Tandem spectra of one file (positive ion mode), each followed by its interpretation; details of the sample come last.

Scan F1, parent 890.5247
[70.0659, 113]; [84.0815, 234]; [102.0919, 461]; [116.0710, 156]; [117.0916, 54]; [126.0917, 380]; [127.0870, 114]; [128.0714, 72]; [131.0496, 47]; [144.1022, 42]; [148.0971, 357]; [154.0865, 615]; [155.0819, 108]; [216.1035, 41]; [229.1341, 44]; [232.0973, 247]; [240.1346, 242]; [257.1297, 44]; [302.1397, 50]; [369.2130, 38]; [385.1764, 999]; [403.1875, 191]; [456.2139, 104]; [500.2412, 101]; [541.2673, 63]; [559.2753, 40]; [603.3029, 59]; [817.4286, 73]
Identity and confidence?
Low-mass fragments fit 155.0819 C7H11N2O2+, 154.0865 C8H12NO2+, 148.0971 C6H14NO3+, 128.0714 C6H10NO2+, 127.0870 C6H11N2O+, 126.0917 C7H12NO+, 117.0916 C6H13O2+, 116.0710 C5H10NO2+, 102.0919 C5H12NO+, 84.0815 C5H10N+. Commonly read as 84.0815 (lysine or pipecolate immonium), though other structures fit. Retention 651 s.

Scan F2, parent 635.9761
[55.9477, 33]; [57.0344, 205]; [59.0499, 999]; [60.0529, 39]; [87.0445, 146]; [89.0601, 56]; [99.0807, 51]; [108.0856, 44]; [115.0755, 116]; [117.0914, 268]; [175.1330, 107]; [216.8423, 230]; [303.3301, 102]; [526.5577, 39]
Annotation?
Low-mass fragments fit 117.0914 C6H13O2+, 115.0755 C6H11O2+, 99.0807 C6H11O+, 89.0601 C4H9O2+, 87.0445 C4H7O2+. Retention 660 s.

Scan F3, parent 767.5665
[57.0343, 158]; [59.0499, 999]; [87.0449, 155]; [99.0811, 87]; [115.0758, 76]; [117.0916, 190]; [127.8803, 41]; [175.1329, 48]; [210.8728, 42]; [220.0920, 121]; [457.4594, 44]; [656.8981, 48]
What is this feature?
Low-mass fragments fit 117.0916 C6H13O2+, 115.0758 C6H11O2+, 99.0811 C6H11O+. Retention 660 s.

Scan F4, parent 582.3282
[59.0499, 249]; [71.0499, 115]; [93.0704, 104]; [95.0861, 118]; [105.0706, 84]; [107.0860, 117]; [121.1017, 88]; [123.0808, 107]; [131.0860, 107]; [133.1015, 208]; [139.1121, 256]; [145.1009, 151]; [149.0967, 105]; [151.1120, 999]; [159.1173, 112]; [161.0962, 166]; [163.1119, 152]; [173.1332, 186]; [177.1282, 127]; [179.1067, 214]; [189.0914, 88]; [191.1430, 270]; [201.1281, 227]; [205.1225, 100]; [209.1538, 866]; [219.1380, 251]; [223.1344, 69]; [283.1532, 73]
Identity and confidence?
Ion formula probably C30H48NO10+. Estimated probability 0.55. Retention 662 s.
Assigned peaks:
59.0499: C3H7O+
71.0499: C4H7O+
93.0704: C7H9+
95.0861: C7H11+
105.0706: C8H9+
107.0860: C8H11+
121.1017: C9H13+
123.0808: C8H11O+
131.0860: C10H11+
133.1015: C10H13+
139.1121: C9H15O+
145.1009: C11H13+
149.0967: C10H13O+
151.1120: C10H15O+
159.1173: C12H15+
161.0962: C11H13O+
163.1119: C11H15O+
173.1332: C13H17+
177.1282: C12H17O+
179.1067: C11H15O2+
189.0914: C12H13O2+
191.1430: C13H19O+
201.1281: C14H17O+
205.1225: C13H17O2+
209.1538: C13H21O2+
219.1380: C14H19O2+
223.1344: C13H19O3+

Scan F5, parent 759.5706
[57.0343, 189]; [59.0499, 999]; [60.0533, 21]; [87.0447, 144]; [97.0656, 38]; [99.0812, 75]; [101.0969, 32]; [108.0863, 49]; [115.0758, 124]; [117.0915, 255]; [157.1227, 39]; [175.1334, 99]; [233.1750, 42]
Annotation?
Low-mass fragments fit 117.0915 C6H13O2+, 115.0758 C6H11O2+, 99.0812 C6H11O+, 87.0447 C4H7O2+. Retention 663 s.

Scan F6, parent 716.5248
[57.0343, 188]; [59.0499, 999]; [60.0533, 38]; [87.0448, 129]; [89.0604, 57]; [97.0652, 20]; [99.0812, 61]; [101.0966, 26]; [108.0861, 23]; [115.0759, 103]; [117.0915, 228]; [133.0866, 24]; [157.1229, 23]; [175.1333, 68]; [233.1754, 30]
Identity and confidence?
Low-mass fragments fit 117.0915 C6H13O2+, 115.0759 C6H11O2+, 99.0812 C6H11O+, 89.0604 C4H9O2+, 87.0448 C4H7O2+. Retention 663 s.

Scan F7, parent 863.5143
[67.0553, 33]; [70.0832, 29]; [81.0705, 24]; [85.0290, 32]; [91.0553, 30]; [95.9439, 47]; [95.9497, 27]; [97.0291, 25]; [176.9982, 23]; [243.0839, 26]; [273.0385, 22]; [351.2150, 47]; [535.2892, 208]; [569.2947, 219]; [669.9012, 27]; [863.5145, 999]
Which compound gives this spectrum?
Low-mass fragments fit 97.0291 C5H5O2+, 85.0290 C4H5O2+, 81.0705 C6H9+. Retention 667 s.

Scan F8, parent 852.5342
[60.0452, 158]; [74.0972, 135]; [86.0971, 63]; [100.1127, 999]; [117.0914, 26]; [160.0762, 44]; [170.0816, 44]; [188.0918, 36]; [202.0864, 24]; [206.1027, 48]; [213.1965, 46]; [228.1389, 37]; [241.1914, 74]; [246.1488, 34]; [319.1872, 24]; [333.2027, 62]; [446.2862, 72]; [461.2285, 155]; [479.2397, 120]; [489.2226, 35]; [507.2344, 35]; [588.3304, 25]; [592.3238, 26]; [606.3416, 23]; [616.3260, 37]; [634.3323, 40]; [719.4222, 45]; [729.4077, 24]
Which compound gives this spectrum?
Low-mass fragments fit 100.1127 C6H14N+, 86.0971 C5H12N+, 74.0972 C4H12N+. Retention 674 s.

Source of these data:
Instrument: Q Exactive HF
Material: PAINS compound standards
Run type: standard
Data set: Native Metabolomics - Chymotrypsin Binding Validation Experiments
